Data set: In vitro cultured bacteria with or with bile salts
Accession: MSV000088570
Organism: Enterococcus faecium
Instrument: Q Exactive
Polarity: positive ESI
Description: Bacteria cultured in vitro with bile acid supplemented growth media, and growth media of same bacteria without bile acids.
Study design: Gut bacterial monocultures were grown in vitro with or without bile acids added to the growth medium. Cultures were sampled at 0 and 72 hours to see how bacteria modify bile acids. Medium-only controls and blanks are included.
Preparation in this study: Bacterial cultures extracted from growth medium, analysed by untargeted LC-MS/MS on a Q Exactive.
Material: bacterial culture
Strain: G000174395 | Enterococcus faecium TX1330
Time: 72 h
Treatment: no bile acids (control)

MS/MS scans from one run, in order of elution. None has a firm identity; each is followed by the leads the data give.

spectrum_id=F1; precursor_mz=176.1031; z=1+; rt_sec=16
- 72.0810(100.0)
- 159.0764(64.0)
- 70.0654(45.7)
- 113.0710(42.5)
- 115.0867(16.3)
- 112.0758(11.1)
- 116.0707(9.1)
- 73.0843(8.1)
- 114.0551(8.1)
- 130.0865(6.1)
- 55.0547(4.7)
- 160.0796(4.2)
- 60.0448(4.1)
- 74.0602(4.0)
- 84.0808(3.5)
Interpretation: [M+H]+ of C6H13N3O3; best candidate, uncertain: Citrulline, NC(=O)NCCCC(N)C(=O)O. Class: Carboxylic acids and derivatives. Confidence 0.62.
Assigned peaks: 159.0764: C6H11N2O3+ loss of NH3; 116.0707: C5H10NO2+ loss of CH4N2O; 115.0867: C5H11N2O+ loss of CH3NO2; 114.0551: C5H8NO2+ loss of CH6N2O; 113.0710: C5H9N2O+ loss of CH5NO2; 74.0602: C3H8NO+; 72.0810: C4H10N+; 70.0654: C4H8N+; 60.0448: C2H6NO+; 55.0547: C4H7+
Chance of each structure for C6H13N3O3 [M+H]+: Citrulline, NC(=O)NCCCC(N)C(=O)O, p=62%; none of these, p=38%

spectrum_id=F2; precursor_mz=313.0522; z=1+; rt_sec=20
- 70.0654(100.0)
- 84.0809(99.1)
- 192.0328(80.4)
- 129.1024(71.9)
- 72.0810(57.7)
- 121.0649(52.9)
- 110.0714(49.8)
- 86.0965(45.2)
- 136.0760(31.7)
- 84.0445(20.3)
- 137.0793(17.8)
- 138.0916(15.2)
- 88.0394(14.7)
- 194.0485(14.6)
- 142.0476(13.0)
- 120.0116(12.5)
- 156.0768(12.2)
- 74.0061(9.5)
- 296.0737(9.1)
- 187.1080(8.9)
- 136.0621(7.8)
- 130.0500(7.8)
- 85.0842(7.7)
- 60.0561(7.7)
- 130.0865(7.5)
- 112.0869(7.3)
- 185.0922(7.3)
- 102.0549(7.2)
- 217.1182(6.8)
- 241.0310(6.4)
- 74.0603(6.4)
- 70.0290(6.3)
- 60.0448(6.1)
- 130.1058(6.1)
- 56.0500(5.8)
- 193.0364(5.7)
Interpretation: Ion C9H17N2O6S2+, likely [M+H]+ of C9H16N2O6S2; structure open. Class: Carboxylic acids and derivatives. This scan alone may not settle the call. Confidence 0.91.
Assigned peaks: 241.0310: C6H13N2O4S2+ loss of C3H4O2; 217.1182: C9H17N2O4+ loss of O2S2; 194.0485: C6H12NO4S+; 192.0328: C6H10NO4S+; 187.1080: C8H15N2O3+; 185.0922: C8H13N2O3+; 138.0916: C8H12NO+; 136.0760: C8H10NO+; 130.0865: C6H12NO2+; 130.0500: C5H8NO3+; 129.1024: C6H13N2O+; 121.0649: C8H9O+; 120.0116: C3H6NO2S+; 102.0549: C4H8NO2+; 88.0394: C3H6NO2+; 86.0965: C5H12N+; 84.0809: C5H10N+; 84.0445: C4H6NO+; 74.0603: C3H8NO+; 74.0061: C2H4NS+; 72.0810: C4H10N+; 70.0654: C4H8N+; 70.0290: C3H4NO+; 60.0448: C2H6NO+; 56.0500: C3H6N+
Chance of each structure for C9H16N2O6S2 [M+H]+: CC(O)C(=O)NC(CSSCC(N)C(=O)O)C(=O)O (in silico), p=16%; CC(NC(CSSCC(N)C(=O)O)C(=O)O)C(=O)O, p=3%; none of these, p=81%

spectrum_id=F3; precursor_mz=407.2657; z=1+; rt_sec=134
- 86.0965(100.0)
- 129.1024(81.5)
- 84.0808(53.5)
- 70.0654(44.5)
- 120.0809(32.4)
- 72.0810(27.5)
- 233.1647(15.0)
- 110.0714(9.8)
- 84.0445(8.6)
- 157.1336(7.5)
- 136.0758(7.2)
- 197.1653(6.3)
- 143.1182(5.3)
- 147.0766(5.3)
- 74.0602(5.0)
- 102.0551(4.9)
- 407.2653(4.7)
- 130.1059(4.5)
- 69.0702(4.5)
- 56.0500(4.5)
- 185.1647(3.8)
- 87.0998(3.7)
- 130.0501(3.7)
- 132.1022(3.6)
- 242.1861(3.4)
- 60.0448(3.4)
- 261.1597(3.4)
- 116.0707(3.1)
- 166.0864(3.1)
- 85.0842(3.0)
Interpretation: Ion C21H35N4O4+, likely [M+H]+ of C21H34N4O4; structure open. Class: Polypeptides. Confidence 0.97.
Assigned peaks: 407.2653: precursor; 233.1647: C14H21N2O+; 197.1653: C11H21N2O+; 157.1336: C8H17N2O+; 147.0766: C5H11N2O3+; 143.1182: C7H15N2O+; 136.0758: C8H10NO+; 129.1024: C6H13N2O+; 120.0809: C8H10N+; 110.0714: C5H8N3+; 102.0551: C4H8NO2+; 86.0965: C5H12N+; 84.0808: C5H10N+; 84.0445: C4H6NO+; 74.0602: C3H8NO+; 72.0810: C4H10N+; 70.0654: C4H8N+; 69.0702: C5H9+; 56.0500: C3H6N+
Chance of each structure for C21H34N4O4 [M+H]+: Lys-Leu-Phe, CC(C)CC(NC(=O)C(N)CCCCN)C(=O)NC(Cc1ccccc1)C(=O)O, p=17%; Lys-Ile-Phe, CCC(C)C(NC(=O)C(N)CCCCN)C(=O)NC(Cc1ccccc1)C(=O)O, p=12%; Leu-Lys-Phe, CC(C)CC(N)C(=O)NC(CCCCN)C(=O)NC(Cc1ccccc1)C(=O)O, p=5%; none of these, p=66%

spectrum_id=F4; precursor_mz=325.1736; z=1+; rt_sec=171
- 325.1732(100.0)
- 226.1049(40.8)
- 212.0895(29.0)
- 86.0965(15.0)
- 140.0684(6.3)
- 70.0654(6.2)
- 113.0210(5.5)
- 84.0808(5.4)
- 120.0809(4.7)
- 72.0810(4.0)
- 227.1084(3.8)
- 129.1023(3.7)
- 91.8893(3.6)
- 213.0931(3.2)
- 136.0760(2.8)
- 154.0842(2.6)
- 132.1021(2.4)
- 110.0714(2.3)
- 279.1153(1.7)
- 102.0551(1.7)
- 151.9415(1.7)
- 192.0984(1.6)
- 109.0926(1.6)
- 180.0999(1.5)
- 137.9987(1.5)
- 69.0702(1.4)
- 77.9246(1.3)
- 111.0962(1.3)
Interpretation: Best ion formula, uncertain: C14H26N2NaO5+. Class: Carboxylic acids and derivatives. Confidence 0.80.
Assigned peaks: 325.1732: precursor; 226.1049: C9H17NNaO4+ loss of C5H9NO; 212.0895: C8H15NNaO4+; 154.0842: C6H13NNaO2+; 140.0684: C5H11NNaO2+; 136.0760: C8H10NO+; 132.1021: C6H14NO2+; 129.1023: C6H13N2O+; 120.0809: C8H10N+; 113.0210: C3H6NaO3+; 102.0551: C4H8NO2+; 86.0965: C5H12N+; 84.0808: C5H10N+; 72.0810: C4H10N+; 70.0654: C4H8N+

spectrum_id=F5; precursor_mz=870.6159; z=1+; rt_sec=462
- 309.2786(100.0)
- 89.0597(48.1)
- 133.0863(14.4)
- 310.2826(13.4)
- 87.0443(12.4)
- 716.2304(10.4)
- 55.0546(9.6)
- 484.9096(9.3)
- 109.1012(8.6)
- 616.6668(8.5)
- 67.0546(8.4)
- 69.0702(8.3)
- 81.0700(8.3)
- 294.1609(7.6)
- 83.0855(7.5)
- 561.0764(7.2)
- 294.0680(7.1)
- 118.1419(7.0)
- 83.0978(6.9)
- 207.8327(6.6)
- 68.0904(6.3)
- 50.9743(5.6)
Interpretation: Fragments with one fitting formula: 133.0863 C6H13O3+, 109.1012 C8H13+, 89.0597 C4H9O2+, 87.0443 C4H7O2+, 83.0855 C6H11+, 81.0700 C6H9+, 69.0702 C5H9+, 67.0546 C5H7+, 55.0546 C4H7+. Commonly read as 89.0597 (polyethylene glycol unit), though other structures fit. No formula scored well. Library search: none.

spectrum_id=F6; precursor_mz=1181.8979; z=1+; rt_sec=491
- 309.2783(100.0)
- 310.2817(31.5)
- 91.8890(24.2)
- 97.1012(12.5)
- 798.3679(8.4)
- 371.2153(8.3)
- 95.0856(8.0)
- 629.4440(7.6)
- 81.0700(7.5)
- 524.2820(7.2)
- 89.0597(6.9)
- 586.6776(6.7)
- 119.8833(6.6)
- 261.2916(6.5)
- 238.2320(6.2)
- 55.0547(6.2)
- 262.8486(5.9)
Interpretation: Fragments with one fitting formula: 97.1012 C7H13+, 95.0856 C7H11+, 89.0597 C4H9O2+, 81.0700 C6H9+, 55.0547 C4H7+. No formula scored well. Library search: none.
